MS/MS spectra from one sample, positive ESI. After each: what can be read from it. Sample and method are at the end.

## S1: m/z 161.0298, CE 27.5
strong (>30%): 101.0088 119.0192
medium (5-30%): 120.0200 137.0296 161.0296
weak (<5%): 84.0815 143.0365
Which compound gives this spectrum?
Likely magnesium adduct ion: MgC4H9O5+. Estimated probability 0.83.

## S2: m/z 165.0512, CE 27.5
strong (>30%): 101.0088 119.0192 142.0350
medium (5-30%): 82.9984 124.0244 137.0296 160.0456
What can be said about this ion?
Likely magnesium adduct ion: MgC6H9N2O2+. Estimated probability 0.94.

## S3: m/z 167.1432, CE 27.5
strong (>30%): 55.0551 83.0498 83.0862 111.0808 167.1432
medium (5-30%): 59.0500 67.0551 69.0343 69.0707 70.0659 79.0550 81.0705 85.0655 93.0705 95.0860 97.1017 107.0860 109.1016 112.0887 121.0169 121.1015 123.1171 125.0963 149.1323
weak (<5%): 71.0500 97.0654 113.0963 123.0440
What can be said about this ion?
Neutral losses: C3H6 to 125.0963, C2H6O to 121.1015, C4H8 to 111.0808. Low-mass fragments fit 149.1323 C11H17+, 125.0963 C8H13O+, 123.1171 C9H15+, 121.1015 C9H13+, 111.0808 C7H11O+, 109.1016 C8H13+, 107.0860 C8H11+, 97.1017 C7H13+, 95.0860 C7H11+, 93.0705 C7H9+. No formula scored well. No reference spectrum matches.

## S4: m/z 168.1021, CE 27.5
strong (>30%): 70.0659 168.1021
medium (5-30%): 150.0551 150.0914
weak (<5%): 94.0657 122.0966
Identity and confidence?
Likely formula C9H13NO2 ([M+H]+, ion C9H14NO2+). Estimated probability 0.87.
Peak assignments: 70.0659: C4H8N+ (C5H6O2 lost); 94.0657: C6H8N+ (C3H6O2 lost); 122.0966: C8H12N+ (CH2O2 lost); 150.0914: C9H12NO+ (H2O lost); 168.1021: precursor
Chance of each structure for C9H13NO2 [M+H]+: C#CCCOC(=O)C1CCCN1 (in silico): 5%; C#CC(C)OC(=O)C1CCCN1 (in silico): 5%; other: 90%

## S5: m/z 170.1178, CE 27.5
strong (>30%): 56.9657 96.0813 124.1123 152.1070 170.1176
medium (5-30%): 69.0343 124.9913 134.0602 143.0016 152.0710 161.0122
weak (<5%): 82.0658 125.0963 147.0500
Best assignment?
Likely formula C9H15NO2 ([M+H]+, ion C9H16NO2+). Estimated probability 0.88.
Peak assignments: 69.0343: C4H5O+; 82.0658: C5H8N+ (C4H8O2 lost); 96.0813: C6H10N+ (C3H6O2 lost); 124.1123: C8H14N+ (CH2O2 lost); 125.0963: C8H13O+ (CH3NO lost); 152.1070: C9H14NO+ (H2O lost); 170.1176: precursor

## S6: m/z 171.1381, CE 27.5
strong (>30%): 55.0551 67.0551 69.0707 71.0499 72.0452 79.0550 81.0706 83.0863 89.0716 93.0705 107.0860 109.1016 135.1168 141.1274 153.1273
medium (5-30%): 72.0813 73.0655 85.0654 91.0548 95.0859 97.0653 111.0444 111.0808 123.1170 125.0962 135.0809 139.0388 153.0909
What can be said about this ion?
Neutral losses: H2O to 153.1273, CH2O to 141.1274, 2 H2O to 135.1168, C2H6O to 125.0962. Low-mass fragments fit 153.1273 C10H17O+, 141.1274 C9H17O+, 125.0962 C8H13O+, 123.1170 C9H15+, 111.0808 C7H11O+, 109.1016 C8H13+, 97.0653 C6H9O+, 95.0859 C7H11+, 85.0654 C5H9O+. No formula scored well. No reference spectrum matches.

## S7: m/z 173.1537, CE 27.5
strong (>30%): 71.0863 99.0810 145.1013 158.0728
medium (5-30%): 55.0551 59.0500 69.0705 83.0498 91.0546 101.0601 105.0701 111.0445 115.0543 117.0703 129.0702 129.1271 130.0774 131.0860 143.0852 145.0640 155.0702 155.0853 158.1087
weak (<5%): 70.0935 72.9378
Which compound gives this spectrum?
Likely formula C10H20O2 ([M+H]+, ion C10H21O2+). Estimated probability 0.85.
Peak assignments: 55.0551: C4H7+; 59.0500: C3H7O+; 69.0705: C5H9+; 71.0863: C5H11+; 83.0498: C5H7O+ (C5H14O lost); 99.0810: C6H11O+ (C4H10O lost); 101.0601: C5H9O2+ (C5H12 lost); 129.1271: C8H17O+ (C2H4O lost)

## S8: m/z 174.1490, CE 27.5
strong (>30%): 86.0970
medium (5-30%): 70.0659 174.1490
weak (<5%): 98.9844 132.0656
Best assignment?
Tentatively ethyl 3-(butylamino)propanoate, CCCCNCCC(=O)OCC (C9H19NO2, [M+H]+). Likely class: Carboxylic acids and derivatives. Estimated probability 0.62.
Peak assignments: 70.0659: C4H8N+; 86.0970: C5H12N+ (C4H8O2 lost); 174.1490: precursor
Chance of each structure for C9H19NO2 [M+H]+: ethyl 3-(butylamino)propanoate, CCCCNCCC(=O)OCC: 62%; other: 38%

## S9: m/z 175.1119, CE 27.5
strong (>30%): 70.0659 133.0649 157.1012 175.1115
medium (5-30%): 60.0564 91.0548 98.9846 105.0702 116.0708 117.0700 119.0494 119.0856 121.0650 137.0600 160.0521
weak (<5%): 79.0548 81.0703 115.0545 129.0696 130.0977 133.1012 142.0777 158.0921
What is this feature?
Neutral losses: H2O to 157.1012, C3H6 to 133.0649, C4H8 to 119.0494. Low-mass fragments fit 157.1012 C12H13+, 133.1012 C10H13+, 121.0650 C8H9O+, 119.0856 C9H11+, 117.0700 C9H9+, 115.0545 C9H7+, 105.0702 C8H9+, 91.0548 C7H7+, 81.0703 C6H9+, 79.0548 C6H7+. Often a marker: 91.0548 (benzyl or tropylium); isomers are possible. No formula scored well. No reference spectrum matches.

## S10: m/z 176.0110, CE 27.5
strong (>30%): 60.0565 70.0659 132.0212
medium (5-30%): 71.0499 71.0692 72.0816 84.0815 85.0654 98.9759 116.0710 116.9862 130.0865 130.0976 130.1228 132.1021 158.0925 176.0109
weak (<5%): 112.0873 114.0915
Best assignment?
Neutral losses: CO2 to 132.0212. No formula scored well. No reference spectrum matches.

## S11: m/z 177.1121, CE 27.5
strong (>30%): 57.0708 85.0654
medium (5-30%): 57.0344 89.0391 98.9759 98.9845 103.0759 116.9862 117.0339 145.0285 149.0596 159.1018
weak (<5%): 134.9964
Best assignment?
Ion formula probably C8H17O4+. The call may need more than this one scan. Estimated probability 0.80.
Peak assignments: 57.0344: C3H5O+; 57.0708: C4H9+; 85.0654: C5H9O+ (C3H8O3 lost); 89.0391: C7H5+ (CH12O4 lost); 103.0759: C5H11O2+ (C3H6O2 lost); 159.1018: C8H15O3+ (H2O lost)
Chance of each structure for C8H16O4 [M+H]+: pentanoic acid 2,3-dihydroxy-propyl ester, CCCCC(=O)OCC(O)CO: 13%; 1,3-dihydroxypropan-2-yl 3-methylbutanoate, CC(C)CC(=O)OC(CO)CO: 12%; 3-(3-methylbutyryl)-glycerol, CC(C)CC(=O)OCC(O)CO: 4%; other: 71%

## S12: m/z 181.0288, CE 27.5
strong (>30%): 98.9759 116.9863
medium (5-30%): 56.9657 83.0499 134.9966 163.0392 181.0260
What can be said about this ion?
Likely calcium adduct ion: CaC9H10Na+. Estimated probability 0.95.

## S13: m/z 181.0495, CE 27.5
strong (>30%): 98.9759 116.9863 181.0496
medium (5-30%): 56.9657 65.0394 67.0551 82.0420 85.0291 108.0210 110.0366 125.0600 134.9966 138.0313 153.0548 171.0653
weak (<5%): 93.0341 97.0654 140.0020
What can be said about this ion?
The ion is C9H9O4+. Much of the strong signal is not assigned to this ion.

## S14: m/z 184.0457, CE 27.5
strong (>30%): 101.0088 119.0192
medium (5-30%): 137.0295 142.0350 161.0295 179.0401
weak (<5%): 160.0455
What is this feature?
Likely magnesium adduct ion: MgC6H10NO4+. Estimated probability 0.63.

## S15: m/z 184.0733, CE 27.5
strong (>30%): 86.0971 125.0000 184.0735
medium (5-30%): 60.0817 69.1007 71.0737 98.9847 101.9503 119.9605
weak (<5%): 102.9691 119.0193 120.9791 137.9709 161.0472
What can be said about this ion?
Tentatively Phosphocholine, C[N+](C)(C)CCOP(=O)([O-])O (C5H15NO4P, [M]+). The call may need more than this one scan. Estimated probability 0.69.
Peak assignments: 60.0817: C3H10N+; 86.0971: C5H12N+ (H3PO4 lost); 98.9847: H4O4P+ (C5H11N lost); 125.0000: C2H6O4P+ (C3H9N lost); 184.0735: precursor
Chance of each structure for C5H14NO4P [M]+: Phosphocholine, C[N+](C)(C)CCOP(=O)([O-])O: 69%; other: 31%

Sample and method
Source given for the study: Stemona japonica
MS platform: Q Exactive
Data set: Reference metabolome of Stemona japonica, several tissues, redundant spectra removed
